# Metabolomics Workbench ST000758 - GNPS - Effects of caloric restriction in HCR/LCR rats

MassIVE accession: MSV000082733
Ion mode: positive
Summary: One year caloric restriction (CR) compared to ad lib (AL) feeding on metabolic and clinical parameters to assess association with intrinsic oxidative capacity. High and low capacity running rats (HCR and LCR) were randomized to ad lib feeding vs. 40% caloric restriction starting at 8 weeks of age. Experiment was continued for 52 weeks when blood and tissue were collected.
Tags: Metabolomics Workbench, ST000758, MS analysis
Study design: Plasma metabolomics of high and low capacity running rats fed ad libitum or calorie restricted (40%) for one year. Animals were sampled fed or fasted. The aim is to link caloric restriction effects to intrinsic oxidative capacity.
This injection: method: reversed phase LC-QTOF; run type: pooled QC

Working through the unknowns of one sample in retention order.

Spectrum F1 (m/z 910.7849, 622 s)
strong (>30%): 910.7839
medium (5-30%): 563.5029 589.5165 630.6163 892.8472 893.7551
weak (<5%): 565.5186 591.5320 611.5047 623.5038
Composition C58H104NO6+; not identified further. (p = 0.99).
Peak assignments: m/z 563.5029 C36H67O4+ | m/z 565.5186 C36H69O4+ | m/z 589.5165 C38H69O4+ | m/z 591.5320 C38H71O4+ | m/z 611.5047 C40H67O4+ | m/z 623.5038 C41H67O4+ | m/z 630.6163 C42H80NO2+ | m/z 893.7551 C58H101O6+ (loss of NH3) | m/z 910.7839 C58H104NO6+ (precursor)

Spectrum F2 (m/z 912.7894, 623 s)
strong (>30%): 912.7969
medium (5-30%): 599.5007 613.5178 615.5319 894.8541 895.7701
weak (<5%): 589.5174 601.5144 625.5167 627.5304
Tentative composition C58H104NO6+.

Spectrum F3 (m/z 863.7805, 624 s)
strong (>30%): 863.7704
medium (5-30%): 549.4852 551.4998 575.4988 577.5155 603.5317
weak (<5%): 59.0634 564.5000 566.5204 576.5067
Tentative composition C53H103N2O6+. Another ion of the same compound would help confirm this. (p = 0.83).
Peak assignments: m/z 564.5000 C35H66NO4+ | m/z 575.4988 C32H67N2O6+ | m/z 577.5155 C32H69N2O6+

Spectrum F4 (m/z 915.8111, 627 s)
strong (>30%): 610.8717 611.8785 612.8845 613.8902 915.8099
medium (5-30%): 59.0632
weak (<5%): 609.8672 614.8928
Tentative composition C57H107N2O6+. Another ion of the same compound would help confirm this. Much of the strong signal is not assigned to this ion.

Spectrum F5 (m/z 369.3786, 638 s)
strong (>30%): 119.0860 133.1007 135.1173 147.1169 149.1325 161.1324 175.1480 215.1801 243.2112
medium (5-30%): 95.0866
Fragments with one fitting formula: 161.1324 C12H17+, 149.1325 C11H17+, 147.1169 C11H15+, 135.1173 C10H15+, 133.1007 C10H13+, 119.0860 C9H11+, 95.0866 C7H11+.

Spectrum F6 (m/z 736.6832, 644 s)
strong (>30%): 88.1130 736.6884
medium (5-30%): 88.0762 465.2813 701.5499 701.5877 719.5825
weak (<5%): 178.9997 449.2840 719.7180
Fragments with one fitting formula: 88.1130 C5H14N+, 88.0762 C4H10NO+.

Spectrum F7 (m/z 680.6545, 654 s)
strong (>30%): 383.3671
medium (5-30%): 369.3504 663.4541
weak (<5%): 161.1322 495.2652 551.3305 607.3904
Formula candidates: C43H86NO4+ 0.25.

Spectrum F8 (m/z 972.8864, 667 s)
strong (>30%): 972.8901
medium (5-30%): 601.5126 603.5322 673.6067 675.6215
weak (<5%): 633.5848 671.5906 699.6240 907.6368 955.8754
Composition C62H118NO6+; not identified further. A better scan would help confirm this.

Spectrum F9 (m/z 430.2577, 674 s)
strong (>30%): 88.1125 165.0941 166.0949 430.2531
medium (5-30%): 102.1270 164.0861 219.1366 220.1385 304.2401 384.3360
Fragments with one fitting formula: 102.1270 C6H16N+, 88.1125 C5H14N+.

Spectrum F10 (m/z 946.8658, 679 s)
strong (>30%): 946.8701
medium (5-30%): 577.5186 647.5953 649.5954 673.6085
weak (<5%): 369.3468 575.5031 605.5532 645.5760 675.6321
Tentative composition C60H114NO6+. What was isolated is the M+2 isotope of that ion.

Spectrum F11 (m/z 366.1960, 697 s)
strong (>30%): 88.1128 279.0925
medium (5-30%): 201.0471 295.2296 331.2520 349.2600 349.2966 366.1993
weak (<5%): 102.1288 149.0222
Fragments with one fitting formula: 88.1128 C5H14N+. Formula candidates: C24H29ClN+ 0.13.

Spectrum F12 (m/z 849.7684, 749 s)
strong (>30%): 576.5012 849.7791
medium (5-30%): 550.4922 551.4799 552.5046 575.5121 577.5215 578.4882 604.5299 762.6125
Tentative composition C57H101O4+.

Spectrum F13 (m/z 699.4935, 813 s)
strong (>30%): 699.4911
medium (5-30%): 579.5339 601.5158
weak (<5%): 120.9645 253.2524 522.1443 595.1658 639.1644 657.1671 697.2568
Likely formula C37H73O8P ([M+Na]+, ion C37H73NaO8P+). (p = 0.81).
Peak assignments: m/z 579.5339 C35H72NaO4+ | m/z 601.5158 C37H70NaO4+ (loss of H3PO4) | m/z 699.4911 C37H73NaO8P+ (precursor)

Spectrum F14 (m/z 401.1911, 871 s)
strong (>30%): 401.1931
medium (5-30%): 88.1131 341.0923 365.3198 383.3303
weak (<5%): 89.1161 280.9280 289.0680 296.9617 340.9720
Fragments with one fitting formula: 88.1131 C5H14N+.

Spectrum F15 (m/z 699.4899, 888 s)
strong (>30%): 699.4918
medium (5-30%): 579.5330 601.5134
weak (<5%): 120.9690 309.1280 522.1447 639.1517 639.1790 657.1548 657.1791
Likely formula C37H73O8P ([M+Na]+, ion C37H73NaO8P+). Likely class: Glycerophospholipids. (p = 0.77).
Peak assignments: m/z 579.5330 C35H72NaO4+ | m/z 601.5134 C37H70NaO4+ (loss of H3PO4) | m/z 699.4918 C37H73NaO8P+ (precursor)

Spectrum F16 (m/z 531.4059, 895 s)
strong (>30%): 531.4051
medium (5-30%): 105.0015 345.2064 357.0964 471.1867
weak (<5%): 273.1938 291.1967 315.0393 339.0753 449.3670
Tentative composition C30H59O5S+.

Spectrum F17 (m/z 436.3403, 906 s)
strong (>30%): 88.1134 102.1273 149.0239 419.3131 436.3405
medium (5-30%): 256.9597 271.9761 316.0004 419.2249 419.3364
Tentative composition C26H46NO4+. The call may need more than this one scan.

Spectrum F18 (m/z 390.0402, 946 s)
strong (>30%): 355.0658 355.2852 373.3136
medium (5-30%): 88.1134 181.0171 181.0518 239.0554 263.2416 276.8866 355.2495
Unassigned.

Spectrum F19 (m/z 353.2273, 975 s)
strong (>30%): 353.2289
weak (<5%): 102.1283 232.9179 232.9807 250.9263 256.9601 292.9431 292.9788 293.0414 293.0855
Fragments with one fitting formula: 102.1283 C6H16N+.

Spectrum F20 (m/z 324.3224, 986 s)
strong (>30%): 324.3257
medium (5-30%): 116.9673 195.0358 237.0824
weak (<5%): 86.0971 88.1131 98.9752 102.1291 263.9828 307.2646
Fragments with one fitting formula: 88.1131 C5H14N+, 86.0971 C5H12N+.

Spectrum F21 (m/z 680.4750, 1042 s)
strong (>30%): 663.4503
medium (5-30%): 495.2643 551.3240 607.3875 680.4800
Likely Tris(2,4-di-tert-butylphenyl)phosphate, CC(C)(C)c1ccc(OP(=O)(Oc2ccc(C(C)(C)C)cc2C(C)(C)C)Oc2ccc(C(C)(C)C)cc2C(C)(C)C)c(C(C)(C)C)c1 or a close isomer (C42H63O4P, [M+NH4]+). (p = 0.78).
Peak assignments: m/z 495.2643 C30H40O4P+ | m/z 607.3875 C38H56O4P+ (loss of C4H11N) | m/z 663.4503 C42H64O4P+ (loss of NH3) | m/z 680.4800 C42H67NO4P+ (precursor)
Structure candidates for C42H63O4P [M+NH4]+, most likely first: Tris(2,4-di-tert-butylphenyl)phosphate, CC(C)(C)c1ccc(OP(=O)(Oc2ccc(C(C)(C)C)cc2C(C)(C)C)Oc2ccc(C(C)(C)C)cc2C(C)(C)C)c(C(C)(C)C)c1 (36%) | tris(3,5-ditert-butylphenyl) phosphate, CC(C)(C)c1cc(OP(=O)(Oc2cc(C(C)(C)C)cc(C(C)(C)C)c2)Oc2cc(C(C)(C)C)cc(C(C)(C)C)c2)cc(C(C)(C)C)c1 (4%) | none of these (60%)

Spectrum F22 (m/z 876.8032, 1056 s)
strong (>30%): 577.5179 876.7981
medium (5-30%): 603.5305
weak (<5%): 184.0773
Tentative composition C55H106NO6+.
Peak assignments: m/z 577.5179 C37H69O4+ | m/z 876.7981 C55H106NO6+ (precursor)

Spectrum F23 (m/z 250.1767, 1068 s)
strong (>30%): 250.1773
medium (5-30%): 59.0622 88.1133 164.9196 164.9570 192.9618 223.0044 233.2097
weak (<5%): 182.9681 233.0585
Unknown.

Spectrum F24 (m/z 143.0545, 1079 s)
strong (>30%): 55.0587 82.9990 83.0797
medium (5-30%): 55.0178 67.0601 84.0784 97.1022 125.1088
Fragments with one fitting formula: 55.0178 C3H3O+.

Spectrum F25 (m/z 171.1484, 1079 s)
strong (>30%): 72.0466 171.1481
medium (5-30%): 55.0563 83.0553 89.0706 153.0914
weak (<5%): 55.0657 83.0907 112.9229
Composition C9H19N2O+; not identified further. A better scan would help confirm this.

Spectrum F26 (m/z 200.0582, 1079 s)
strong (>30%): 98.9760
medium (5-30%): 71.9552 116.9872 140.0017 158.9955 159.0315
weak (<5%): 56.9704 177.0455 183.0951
Reads as calcium adduct ion (CaC7H14NO3+). (p = 0.58)

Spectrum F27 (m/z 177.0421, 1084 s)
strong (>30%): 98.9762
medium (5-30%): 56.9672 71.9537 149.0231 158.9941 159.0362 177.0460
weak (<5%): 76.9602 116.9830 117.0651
Reads as metal adduct ion. (p = 0.84)
